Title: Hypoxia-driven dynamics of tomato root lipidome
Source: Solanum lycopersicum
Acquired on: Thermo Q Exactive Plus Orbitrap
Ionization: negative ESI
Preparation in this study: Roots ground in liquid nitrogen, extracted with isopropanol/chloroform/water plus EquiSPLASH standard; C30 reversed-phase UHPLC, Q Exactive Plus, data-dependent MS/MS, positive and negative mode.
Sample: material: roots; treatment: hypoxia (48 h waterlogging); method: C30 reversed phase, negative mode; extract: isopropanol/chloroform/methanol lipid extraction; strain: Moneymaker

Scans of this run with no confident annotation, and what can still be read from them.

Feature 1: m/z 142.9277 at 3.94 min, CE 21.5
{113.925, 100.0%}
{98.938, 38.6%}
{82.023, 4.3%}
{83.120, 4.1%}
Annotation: Likely inorganic or metal-containing ion. Confidence 0.65.

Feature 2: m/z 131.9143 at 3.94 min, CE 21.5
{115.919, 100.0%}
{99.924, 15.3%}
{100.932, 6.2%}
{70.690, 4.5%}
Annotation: Likely inorganic or metal-containing ion. A better scan would help confirm this. Confidence 0.78.

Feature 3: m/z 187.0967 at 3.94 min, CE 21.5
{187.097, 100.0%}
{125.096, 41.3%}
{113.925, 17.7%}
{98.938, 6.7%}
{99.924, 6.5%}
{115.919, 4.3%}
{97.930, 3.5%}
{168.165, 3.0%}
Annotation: Likely inorganic or metal-containing ion. A better scan would help confirm this. Confidence 0.78.

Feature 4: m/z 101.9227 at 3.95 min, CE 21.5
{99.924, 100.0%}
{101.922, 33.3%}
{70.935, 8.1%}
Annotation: Likely inorganic or metal-containing ion. A better scan would help confirm this. Confidence 0.78. The spectrum may be mixed.

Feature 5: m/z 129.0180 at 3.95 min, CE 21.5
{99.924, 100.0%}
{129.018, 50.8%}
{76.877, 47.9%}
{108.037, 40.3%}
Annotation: Likely inorganic or metal-containing ion. A better scan would help confirm this. Confidence 0.78. The spectrum may be mixed.

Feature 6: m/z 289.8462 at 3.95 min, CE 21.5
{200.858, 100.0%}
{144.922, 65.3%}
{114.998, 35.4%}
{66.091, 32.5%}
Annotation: Likely inorganic or metal-containing ion. Confidence 0.65.

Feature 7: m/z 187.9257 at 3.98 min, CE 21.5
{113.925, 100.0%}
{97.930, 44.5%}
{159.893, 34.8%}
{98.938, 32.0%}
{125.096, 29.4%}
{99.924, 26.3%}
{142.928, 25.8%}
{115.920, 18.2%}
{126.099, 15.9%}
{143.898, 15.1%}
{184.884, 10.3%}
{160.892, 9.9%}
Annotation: Likely inorganic or metal-containing ion. Confidence 0.80.

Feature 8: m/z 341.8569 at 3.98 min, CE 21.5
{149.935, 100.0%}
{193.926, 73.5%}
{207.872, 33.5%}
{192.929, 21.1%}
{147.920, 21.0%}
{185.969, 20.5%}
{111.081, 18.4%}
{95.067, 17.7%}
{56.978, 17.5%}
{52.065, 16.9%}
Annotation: Likely inorganic or metal-containing ion. Confidence 0.80.
